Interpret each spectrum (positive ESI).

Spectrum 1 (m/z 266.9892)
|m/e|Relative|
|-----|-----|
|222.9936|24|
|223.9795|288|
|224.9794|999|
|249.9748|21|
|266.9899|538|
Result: Reads as inorganic or metal-containing ion. Estimated probability 0.80. Retention 4869 s.

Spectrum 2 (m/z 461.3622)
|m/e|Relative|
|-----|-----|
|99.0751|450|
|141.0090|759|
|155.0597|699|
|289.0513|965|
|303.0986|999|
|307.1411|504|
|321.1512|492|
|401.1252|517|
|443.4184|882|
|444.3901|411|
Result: Tentative composition C29H49O4+. This scan alone may not settle the call. Much of the strong signal is not assigned to this ion. Retention 4874 s.

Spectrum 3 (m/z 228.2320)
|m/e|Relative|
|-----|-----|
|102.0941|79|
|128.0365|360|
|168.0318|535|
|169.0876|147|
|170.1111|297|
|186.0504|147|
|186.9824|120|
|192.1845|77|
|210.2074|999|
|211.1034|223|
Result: Tentative composition C14H30NO+. This scan alone may not settle the call. Much of the strong signal is not assigned to this ion. Retention 4876 s.

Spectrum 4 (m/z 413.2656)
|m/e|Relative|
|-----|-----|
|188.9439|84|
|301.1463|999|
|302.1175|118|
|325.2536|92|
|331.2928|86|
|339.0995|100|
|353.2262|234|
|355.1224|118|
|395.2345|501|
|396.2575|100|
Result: Tentative composition C24H38NaO4+. Retention 4879 s.

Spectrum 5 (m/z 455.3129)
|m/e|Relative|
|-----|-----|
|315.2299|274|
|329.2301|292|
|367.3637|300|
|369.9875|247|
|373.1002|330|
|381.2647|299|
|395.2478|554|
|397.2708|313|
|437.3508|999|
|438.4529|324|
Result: Tentative composition C27H44NaO4+. Another ion of the same compound would help confirm this. Retention 4881 s.

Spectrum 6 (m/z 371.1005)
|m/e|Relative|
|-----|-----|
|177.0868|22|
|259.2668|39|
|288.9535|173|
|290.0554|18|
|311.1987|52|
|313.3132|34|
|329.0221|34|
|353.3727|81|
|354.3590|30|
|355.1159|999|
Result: Reads as siloxane background ion. This scan alone may not settle the call. Estimated probability 0.93. Retention 4882 s.

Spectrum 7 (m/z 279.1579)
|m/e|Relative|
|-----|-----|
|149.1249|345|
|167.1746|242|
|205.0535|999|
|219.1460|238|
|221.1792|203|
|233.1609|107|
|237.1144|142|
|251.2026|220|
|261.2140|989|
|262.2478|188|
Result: Composition C16H23O4+; not identified further. This scan alone may not settle the call. Much of the strong signal is not assigned to this ion. Retention 4883 s.

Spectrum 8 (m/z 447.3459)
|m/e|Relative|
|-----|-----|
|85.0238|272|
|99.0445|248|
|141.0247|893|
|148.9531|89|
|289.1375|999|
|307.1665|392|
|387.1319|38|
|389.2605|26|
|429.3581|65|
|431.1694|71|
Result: Tentative composition C28H47O4+. This scan alone may not settle the call. Much of the strong signal is not assigned to this ion. Retention 4889 s.

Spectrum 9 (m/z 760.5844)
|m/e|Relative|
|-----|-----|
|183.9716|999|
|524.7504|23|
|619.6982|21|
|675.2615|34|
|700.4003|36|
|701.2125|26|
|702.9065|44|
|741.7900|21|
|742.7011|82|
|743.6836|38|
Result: Composition C42H83NO8P+; not identified further. This scan alone may not settle the call. Much of the strong signal is not assigned to this ion. Retention 4895 s.

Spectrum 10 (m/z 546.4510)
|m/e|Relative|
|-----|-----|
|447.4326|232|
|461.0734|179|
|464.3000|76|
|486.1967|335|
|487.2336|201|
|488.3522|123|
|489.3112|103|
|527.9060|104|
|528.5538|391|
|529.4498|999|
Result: Tentative composition C34H60NO4+. Retention 4906 s.

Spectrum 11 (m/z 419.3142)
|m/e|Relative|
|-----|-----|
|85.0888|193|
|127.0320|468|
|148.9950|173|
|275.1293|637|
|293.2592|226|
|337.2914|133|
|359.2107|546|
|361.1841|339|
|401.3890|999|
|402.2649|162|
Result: Tentative composition C26H43O4+. This scan alone may not settle the call. Much of the strong signal is not assigned to this ion. Retention 4907 s.

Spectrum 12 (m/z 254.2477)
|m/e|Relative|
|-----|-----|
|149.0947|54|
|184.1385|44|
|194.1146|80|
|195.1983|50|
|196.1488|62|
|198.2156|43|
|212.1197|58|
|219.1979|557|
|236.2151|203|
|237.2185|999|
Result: Composition C16H32NO+; not identified further. This scan alone may not settle the call. Retention 4908 s.

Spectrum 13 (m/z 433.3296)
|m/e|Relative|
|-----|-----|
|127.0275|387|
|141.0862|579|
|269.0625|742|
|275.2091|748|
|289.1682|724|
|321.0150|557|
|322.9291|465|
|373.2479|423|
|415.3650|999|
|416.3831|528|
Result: Tentative composition C27H45O4+. This scan alone may not settle the call. Much of the strong signal is not assigned to this ion. Retention 4910 s.

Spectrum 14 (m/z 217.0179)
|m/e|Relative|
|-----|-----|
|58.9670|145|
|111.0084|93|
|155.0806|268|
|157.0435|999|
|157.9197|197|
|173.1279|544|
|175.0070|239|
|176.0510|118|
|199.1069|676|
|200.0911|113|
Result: Neutral losses: C2H2O to 175.0070. Small ions: 111.0084 C5H3O3+. Retention 4913 s.

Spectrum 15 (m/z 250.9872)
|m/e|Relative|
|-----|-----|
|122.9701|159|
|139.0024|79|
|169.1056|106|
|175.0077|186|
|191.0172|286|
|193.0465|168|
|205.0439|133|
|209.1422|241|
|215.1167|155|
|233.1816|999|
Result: Reads as inorganic or metal-containing ion. This scan alone may not settle the call. Estimated probability 0.78. Retention 4916 s.

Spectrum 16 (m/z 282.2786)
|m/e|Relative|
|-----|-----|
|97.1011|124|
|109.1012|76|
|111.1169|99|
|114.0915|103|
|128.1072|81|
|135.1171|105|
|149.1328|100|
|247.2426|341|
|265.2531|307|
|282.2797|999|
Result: Tentatively the lipid FA 18:1 amide (C18H35NO, [M+H]+). Estimated probability 0.61. Retention 4921 s.
Peaks:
97.1011 C7H13+
109.1012 C8H13+
111.1169 C8H15+
114.0915 C6H12NO+
128.1072 C7H14NO+
135.1171 C10H15+
149.1328 C11H17+
247.2426 C18H31+
265.2531 C18H33O+
282.2797 C18H36NO+ precursor

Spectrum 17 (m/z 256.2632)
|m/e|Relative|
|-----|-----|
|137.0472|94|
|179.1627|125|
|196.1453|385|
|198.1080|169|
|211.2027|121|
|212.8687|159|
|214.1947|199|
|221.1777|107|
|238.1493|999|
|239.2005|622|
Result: Tentative composition C16H34NO+. This scan alone may not settle the call. Much of the strong signal is not assigned to this ion. Retention 4924 s.

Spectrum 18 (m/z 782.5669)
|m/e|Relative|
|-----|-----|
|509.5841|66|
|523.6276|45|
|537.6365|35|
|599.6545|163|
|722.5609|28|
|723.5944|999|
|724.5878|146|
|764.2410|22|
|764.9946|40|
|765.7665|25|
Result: Tentative composition C44H81NO8P+. Retention 4932 s.

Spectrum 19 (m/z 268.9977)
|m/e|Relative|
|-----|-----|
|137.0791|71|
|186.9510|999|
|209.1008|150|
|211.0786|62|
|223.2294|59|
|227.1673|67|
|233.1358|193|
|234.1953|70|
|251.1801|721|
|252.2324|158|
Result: Reads as salt cluster ion (C6H9O6Na4+). This scan alone may not settle the call. Estimated probability 0.95. Retention 4933 s.

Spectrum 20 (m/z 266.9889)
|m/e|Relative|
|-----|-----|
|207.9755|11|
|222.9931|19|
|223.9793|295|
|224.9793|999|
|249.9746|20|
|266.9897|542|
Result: Reads as inorganic or metal-containing ion. Estimated probability 0.80. Retention 4938 s.

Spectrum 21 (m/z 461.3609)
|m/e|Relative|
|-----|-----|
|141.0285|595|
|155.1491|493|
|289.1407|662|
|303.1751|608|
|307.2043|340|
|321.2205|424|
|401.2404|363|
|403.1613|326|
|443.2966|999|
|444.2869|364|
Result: Tentative composition C29H49O4+. This scan alone may not settle the call. Much of the strong signal is not assigned to this ion. Retention 4943 s.

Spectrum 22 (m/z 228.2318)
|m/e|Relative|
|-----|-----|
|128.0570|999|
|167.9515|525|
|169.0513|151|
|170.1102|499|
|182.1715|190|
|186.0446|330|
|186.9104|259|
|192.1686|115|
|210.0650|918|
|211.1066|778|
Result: Tentative composition C14H30NO+. This scan alone may not settle the call. Much of the strong signal is not assigned to this ion. Retention 4945 s.

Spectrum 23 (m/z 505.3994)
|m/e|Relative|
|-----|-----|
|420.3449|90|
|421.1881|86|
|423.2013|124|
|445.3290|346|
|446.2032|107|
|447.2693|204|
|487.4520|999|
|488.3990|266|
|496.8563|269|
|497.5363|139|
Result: Tentative composition C30H53N2O4+. This scan alone may not settle the call. Retention 4951 s.

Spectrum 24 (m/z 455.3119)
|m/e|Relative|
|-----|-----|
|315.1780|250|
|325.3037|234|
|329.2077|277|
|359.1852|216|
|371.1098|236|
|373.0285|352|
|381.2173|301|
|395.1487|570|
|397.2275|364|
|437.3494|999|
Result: Tentative composition C27H44NaO4+. Another ion of the same compound would help confirm this. Retention 4957 s.

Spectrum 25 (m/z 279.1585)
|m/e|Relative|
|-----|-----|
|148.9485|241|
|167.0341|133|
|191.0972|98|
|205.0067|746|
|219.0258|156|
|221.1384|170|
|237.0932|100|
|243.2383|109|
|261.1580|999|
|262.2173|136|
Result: Composition C16H23O4+; not identified further. This scan alone may not settle the call. Much of the strong signal is not assigned to this ion. Retention 4962 s.

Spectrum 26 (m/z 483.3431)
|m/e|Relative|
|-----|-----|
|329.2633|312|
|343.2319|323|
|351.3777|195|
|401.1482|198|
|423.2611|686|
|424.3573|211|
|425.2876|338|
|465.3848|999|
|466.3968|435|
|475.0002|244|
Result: Tentative composition C29H48NaO4+. Another ion of the same compound would help confirm this. Retention 4964 s.

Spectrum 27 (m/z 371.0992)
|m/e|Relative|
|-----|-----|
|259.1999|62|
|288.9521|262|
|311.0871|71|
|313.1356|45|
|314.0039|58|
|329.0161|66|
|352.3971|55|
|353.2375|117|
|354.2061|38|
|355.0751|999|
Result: Reads as siloxane background ion. This scan alone may not settle the call. Estimated probability 0.93. Retention 4967 s.

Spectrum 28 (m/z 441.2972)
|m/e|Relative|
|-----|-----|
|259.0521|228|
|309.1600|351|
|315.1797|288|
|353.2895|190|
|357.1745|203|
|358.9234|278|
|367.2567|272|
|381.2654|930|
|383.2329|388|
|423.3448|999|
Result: Tentative composition C26H42NaO4+. This scan alone may not settle the call. Retention 4968 s.

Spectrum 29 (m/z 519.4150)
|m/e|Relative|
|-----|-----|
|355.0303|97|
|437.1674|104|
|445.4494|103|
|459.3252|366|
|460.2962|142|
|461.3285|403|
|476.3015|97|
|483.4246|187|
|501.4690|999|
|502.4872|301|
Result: Tentative composition C31H55N2O4+. This scan alone may not settle the call. Much of the strong signal is not assigned to this ion. Retention 4975 s.

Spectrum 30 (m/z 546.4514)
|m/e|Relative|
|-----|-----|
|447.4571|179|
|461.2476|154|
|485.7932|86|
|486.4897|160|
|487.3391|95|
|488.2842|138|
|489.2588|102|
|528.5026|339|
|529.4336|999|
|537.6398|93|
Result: Tentative composition C34H60NO4+. This scan alone may not settle the call. Retention 4976 s.

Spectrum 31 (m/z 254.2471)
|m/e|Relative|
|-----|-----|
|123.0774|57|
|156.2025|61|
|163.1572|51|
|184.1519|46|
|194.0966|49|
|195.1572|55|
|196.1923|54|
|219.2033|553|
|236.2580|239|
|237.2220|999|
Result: Tentative composition C16H32NO+. Estimated probability 0.87. Retention 4979 s.
Peaks:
237.2220 C16H29O+

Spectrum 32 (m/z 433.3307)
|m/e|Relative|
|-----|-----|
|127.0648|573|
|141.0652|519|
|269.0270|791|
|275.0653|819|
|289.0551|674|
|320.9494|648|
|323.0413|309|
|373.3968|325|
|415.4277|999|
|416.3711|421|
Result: Tentative composition C27H45O4+. This scan alone may not settle the call. Much of the strong signal is not assigned to this ion. Retention 4980 s.

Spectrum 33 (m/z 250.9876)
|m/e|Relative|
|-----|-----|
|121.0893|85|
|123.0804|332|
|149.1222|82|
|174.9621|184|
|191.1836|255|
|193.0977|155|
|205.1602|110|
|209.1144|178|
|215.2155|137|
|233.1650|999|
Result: Reads as inorganic or metal-containing ion. This scan alone may not settle the call. Estimated probability 0.78. Retention 4985 s.

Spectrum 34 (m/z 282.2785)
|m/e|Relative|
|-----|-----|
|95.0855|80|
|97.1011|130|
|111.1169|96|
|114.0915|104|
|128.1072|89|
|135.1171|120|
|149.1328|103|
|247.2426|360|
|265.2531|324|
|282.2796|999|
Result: Tentatively the lipid FA 18:1 amide (C18H35NO, [M+H]+). Estimated probability 0.61. Retention 4990 s.
Peaks:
95.0855 C7H11+
97.1011 C7H13+
111.1169 C8H15+
114.0915 C6H12NO+
128.1072 C7H14NO+
135.1171 C10H15+
149.1328 C11H17+
247.2426 C18H31+
265.2531 C18H33O+
282.2796 C18H36NO+ precursor

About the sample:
Species: Homo sapiens
MS platform: LTQ Orbitrap Velos
Time: 12 hours
Treatment: MERS-CoV delta16 mutant infection
Method: lipidomics, positive mode
Material: Calu-3 2B4 cells
Data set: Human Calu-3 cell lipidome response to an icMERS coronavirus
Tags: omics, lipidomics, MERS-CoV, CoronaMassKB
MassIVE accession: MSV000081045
